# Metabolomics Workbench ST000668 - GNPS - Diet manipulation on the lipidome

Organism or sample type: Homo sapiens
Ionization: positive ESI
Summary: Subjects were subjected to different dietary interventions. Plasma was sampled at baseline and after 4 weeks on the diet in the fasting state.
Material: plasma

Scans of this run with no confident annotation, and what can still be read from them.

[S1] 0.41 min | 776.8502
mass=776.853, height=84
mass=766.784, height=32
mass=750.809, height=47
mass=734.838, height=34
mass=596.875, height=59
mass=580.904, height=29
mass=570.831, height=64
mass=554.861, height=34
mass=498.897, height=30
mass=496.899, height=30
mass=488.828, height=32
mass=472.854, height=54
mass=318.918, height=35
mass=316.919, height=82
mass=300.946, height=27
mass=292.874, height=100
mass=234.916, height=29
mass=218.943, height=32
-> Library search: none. Formula: undetermined. Losses from the precursor: C2H2O to 734.838.

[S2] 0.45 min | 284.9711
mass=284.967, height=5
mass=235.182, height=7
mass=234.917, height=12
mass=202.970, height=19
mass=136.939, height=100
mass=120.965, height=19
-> Reads as inorganic or metal-containing ion.

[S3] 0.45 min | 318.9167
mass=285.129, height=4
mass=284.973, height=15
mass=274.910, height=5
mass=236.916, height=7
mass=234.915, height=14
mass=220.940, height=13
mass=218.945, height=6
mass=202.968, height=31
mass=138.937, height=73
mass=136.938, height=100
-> Reads as inorganic or metal-containing ion.

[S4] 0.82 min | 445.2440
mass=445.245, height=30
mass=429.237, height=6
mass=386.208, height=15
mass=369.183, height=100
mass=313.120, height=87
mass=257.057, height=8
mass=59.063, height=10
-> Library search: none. Candidate ion formulas, none certain: C23H33N4O5+, score 0.10.

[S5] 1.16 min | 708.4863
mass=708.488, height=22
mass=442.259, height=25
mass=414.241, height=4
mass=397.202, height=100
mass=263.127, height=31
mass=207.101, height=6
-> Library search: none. Candidate ion formulas, none certain: C43H66NO7+, score 0.08.

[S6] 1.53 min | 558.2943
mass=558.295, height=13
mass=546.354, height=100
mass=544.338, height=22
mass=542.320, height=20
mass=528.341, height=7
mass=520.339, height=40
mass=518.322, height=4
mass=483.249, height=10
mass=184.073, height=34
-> Ion formula probably C26H50KNO7P+. Another ion of the same compound would help confirm this. Much of the strong signal is not assigned to this ion.

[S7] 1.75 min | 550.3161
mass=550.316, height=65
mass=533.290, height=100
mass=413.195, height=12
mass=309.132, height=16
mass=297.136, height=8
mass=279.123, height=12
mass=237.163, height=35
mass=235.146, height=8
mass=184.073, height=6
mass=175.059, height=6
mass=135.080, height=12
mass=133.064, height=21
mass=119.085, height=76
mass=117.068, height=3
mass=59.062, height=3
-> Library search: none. Formula: undetermined. Losses from the precursor: NH3 to 533.290. Low-mass fragments fit 119.085 C9H11+.

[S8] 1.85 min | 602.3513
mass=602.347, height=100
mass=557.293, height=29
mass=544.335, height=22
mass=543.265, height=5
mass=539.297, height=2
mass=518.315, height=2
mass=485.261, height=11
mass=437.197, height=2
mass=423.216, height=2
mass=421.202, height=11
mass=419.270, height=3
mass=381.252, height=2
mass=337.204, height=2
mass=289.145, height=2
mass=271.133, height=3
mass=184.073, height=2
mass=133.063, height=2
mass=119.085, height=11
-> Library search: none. Formula: undetermined. Losses from the precursor: C2H7N to 557.293. Low-mass fragments fit 119.085 C9H11+.

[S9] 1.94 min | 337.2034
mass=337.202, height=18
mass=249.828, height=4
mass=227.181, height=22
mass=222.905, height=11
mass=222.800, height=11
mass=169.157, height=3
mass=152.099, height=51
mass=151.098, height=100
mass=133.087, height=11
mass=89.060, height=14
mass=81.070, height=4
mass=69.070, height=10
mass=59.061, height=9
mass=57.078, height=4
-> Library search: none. Formula: undetermined. Low-mass fragments fit 89.060 C4H9O2+, 69.070 C5H9+, 59.061 C2H7N2+.

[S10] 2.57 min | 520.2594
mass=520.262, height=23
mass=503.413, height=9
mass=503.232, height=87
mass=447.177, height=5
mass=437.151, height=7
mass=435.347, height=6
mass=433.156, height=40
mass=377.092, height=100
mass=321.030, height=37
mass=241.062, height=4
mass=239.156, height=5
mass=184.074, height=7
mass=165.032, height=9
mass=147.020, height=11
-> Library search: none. Candidate ion formulas, none certain: C30H35FN3O4+, score 0.12; C28H39N3NaO3S+, score 0.10. Losses from the precursor: NH3 to 503.232.

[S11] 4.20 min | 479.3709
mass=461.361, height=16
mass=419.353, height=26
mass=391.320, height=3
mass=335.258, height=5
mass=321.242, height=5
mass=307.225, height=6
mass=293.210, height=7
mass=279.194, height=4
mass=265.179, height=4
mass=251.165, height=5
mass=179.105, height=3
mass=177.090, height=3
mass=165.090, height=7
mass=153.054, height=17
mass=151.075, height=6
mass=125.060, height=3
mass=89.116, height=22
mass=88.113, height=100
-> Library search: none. Formula: undetermined. Losses from the precursor: H2O to 461.361. Low-mass fragments fit 88.113 C5H14N+.

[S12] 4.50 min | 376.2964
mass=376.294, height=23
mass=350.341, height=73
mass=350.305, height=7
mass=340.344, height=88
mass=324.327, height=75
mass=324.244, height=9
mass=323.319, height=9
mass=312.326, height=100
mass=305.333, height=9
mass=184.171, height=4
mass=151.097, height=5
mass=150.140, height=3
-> A weak lead: FA 22:1 amide, C22H43NO, [M+K]+. Another ion of the same compound would help confirm this.
Peak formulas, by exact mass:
  m/z 376.294 C22H43KNO+ precursor
  m/z 324.327 C21H42NO+ (loss of CHK)
  m/z 312.326 C20H42NO+ (loss of C2HK)

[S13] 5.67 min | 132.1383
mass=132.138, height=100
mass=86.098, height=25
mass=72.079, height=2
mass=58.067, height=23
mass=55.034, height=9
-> Ion formula probably C7H18NO+. This scan alone may not settle the call.

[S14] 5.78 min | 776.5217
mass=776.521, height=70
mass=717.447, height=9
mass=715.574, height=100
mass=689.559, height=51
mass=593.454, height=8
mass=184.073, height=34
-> Ion formula probably C44H75NO8P+.

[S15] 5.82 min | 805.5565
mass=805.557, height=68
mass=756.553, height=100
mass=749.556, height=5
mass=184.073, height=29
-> Ion formula probably C46H79NO8P+. The selected precursor is its M+1 isotope peak.

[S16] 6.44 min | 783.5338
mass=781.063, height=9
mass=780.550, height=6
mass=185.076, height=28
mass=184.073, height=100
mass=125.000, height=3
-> A weak lead: PC 34:6;O, C42H72NO9P, [M+NH4]+. This scan alone may not settle the call.
Peak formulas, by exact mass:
  m/z 184.073 C5H15NO4P+

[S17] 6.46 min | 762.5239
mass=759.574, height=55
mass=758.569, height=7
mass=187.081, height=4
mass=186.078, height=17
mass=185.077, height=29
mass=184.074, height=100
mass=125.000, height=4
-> Ion C40H77NO10P+, likely [M+H]+ of C40H76NO10P; structure open.

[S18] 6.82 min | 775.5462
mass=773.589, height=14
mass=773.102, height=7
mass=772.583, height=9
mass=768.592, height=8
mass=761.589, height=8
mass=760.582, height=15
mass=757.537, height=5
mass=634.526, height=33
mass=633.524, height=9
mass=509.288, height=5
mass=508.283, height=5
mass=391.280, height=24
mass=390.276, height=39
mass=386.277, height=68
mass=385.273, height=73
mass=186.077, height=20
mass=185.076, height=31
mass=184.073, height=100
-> Ion formula probably C45H77NO7P+. The selected precursor is its M+1 isotope peak.

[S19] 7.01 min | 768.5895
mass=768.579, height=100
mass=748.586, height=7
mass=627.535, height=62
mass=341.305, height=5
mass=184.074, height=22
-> A weak lead: PC O-36:4, C44H82NO7P, [M+H]+. This scan alone may not settle the call.
Peak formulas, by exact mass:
  m/z 627.535 C41H71O4+
  m/z 341.305 C21H41O3+
  m/z 184.074 C5H15NO4P+

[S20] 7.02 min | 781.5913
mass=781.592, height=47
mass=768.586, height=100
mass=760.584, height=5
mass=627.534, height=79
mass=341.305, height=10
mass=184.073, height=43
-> Ion formula probably C45H83NO7P+. The selected precursor is its M+1 isotope peak.

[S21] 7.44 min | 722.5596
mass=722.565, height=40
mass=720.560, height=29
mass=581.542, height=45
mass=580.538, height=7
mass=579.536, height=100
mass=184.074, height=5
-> Ion formula probably C39H79NO8P+. The selected precursor is its M+2 isotope peak.

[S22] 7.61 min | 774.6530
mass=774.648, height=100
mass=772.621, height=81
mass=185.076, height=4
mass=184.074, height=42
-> Ion formula probably C44H90N2O6P+. The selected precursor is its M+1 isotope peak.

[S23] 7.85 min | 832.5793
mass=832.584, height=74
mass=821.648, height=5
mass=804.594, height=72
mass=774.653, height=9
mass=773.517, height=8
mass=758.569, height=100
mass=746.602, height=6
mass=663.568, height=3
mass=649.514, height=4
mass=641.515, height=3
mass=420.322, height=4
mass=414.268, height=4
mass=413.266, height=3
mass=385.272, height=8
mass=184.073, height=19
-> A weak lead: PC 38:4, C46H84NO8P, [M+Na]+. Another ion of the same compound would help confirm this.

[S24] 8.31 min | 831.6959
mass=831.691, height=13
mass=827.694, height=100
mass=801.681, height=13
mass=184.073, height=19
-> Ion formula probably C47H96N2O7P+. Much of the strong signal is not assigned to this ion.

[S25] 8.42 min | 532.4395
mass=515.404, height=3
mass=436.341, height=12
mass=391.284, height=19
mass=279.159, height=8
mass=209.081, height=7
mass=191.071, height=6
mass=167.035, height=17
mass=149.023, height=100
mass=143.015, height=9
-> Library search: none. Candidate ion formulas, none certain: C30H62NO4S+, score 0.38.
